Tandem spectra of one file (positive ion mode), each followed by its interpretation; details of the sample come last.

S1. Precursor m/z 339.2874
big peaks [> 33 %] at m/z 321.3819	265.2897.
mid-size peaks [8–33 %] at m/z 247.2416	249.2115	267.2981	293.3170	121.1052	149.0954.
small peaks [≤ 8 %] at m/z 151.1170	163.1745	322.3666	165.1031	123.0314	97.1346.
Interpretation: Tentative composition C21H39O3+. This scan alone may not settle the call. Much of the strong signal is not assigned to this ion. Elutes at 19.9 min.

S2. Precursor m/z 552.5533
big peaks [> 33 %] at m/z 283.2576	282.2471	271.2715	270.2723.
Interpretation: Tentative composition C35H71N2O2+. What was isolated is the M+1 isotope of that ion. Elutes at 25.1 min.

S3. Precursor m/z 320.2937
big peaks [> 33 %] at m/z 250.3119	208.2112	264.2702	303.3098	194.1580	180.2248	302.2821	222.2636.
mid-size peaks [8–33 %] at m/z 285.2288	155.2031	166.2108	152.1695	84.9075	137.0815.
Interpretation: Tentative composition C21H38NO+. Much of the strong signal is not assigned to this ion. Elutes at 28.0 min.

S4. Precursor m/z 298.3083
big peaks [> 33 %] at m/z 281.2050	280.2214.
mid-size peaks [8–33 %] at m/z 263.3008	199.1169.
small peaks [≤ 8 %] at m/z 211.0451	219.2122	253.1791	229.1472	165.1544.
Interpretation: Tentative composition C19H40NO+. This scan alone may not settle the call. Much of the strong signal is not assigned to this ion. Elutes at 29.8 min.

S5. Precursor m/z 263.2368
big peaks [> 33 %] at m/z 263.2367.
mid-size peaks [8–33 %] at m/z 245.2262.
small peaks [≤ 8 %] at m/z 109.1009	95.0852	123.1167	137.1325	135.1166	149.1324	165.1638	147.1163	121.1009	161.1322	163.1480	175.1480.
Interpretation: Probably FA 18:2, C18H32O2, as [M+H-H2O]+. Elutes at 29.9 min.
Peaks:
95.0852 C7H11+
109.1009 C8H13+
121.1009 C9H13+
123.1167 C9H15+
135.1166 C10H15+
137.1325 C10H17+
147.1163 C11H15+
149.1324 C11H17+
161.1322 C12H17+
163.1480 C12H19+
165.1638 C12H21+
175.1480 C13H19+
245.2262 C18H29+
263.2367 C18H31O+ precursor

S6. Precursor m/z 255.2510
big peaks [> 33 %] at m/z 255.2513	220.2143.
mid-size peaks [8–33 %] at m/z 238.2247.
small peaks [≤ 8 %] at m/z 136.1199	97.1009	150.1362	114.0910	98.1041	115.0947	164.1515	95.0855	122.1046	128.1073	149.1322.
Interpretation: The ion is C16H32NO+. What was isolated is the M+1 isotope of that ion. Elutes at 35.7 min.

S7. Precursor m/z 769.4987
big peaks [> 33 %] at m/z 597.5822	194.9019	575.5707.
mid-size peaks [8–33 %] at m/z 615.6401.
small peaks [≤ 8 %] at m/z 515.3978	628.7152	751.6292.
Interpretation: Tentative composition C40H75NaO10P+. Another ion of the same compound would help confirm this. Much of the strong signal is not assigned to this ion. Elutes at 45.6 min.

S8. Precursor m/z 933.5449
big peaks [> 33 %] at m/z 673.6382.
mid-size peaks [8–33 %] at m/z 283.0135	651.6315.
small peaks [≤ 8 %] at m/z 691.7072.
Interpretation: Tentative composition C49H83NaO13P+. Much of the strong signal is not assigned to this ion. Elutes at 49.3 min.

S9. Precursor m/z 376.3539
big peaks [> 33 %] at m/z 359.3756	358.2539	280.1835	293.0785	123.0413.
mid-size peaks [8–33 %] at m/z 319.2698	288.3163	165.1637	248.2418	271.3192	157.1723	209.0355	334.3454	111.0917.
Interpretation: Low-mass fragments fit 165.1637 C12H21+, 111.0917 C6H11N2+. Elutes at 51.6 min.

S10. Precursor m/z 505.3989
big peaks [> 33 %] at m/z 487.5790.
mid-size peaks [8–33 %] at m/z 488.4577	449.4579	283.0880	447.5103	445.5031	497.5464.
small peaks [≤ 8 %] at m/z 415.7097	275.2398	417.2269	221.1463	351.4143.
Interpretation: Tentative composition C30H53N2O4+. This scan alone may not settle the call. Much of the strong signal is not assigned to this ion. Elutes at 54.0 min.

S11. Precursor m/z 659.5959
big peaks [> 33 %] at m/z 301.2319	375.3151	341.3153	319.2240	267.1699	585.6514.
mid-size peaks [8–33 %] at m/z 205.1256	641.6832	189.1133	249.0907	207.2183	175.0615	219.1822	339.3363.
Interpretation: The ion is C43H79O4+. This scan alone may not settle the call. Much of the strong signal is not assigned to this ion. Elutes at 56.2 min.

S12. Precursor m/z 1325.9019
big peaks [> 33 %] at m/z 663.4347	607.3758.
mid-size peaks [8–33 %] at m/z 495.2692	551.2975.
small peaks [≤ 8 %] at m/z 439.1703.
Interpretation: Tentative composition C84H127O8P2+. Another ion of the same compound would help confirm this. Much of the strong signal is not assigned to this ion. Elutes at 58.8 min.

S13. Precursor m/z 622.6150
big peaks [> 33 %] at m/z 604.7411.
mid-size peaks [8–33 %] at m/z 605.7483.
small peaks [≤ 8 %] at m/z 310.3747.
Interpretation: Likely inorganic or metal-containing ion. Elutes at 63.8 min.

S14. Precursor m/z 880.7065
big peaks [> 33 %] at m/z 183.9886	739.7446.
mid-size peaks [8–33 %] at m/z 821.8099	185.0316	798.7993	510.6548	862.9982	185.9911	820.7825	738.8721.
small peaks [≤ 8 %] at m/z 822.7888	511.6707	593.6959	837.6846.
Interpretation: Tentative composition C52H97NO7P+. What was isolated is the M+2 isotope of that ion. Elutes at 64.7 min.

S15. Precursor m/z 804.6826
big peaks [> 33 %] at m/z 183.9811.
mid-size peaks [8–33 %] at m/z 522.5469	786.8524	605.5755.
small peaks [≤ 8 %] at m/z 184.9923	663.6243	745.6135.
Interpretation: Tentative composition C48H95KNO5+. Another ion of the same compound would help confirm this. Elutes at 68.0 min.

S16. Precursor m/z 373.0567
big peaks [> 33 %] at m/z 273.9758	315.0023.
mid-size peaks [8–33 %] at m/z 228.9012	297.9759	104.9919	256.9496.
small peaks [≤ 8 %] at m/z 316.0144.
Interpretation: Likely inorganic or metal-containing ion. Elutes at 82.5 min.

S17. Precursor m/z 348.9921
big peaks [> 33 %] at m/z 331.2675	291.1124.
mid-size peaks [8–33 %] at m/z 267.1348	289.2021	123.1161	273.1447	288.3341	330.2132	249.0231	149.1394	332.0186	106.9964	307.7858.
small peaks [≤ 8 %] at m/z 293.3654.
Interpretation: Low-mass fragments fit 123.1161 C9H15+. Elutes at 88.5 min.

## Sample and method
Species: Homo sapiens
Acquired on: LTQ Orbitrap Velos
Preparation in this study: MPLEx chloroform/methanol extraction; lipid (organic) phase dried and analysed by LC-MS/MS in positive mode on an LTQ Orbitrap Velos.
Time: 18 hours
Material: Calu-3 2B4 cells
Treatment: MERS-CoV delta16 mutant infection
Method: lipidomics, positive mode
Data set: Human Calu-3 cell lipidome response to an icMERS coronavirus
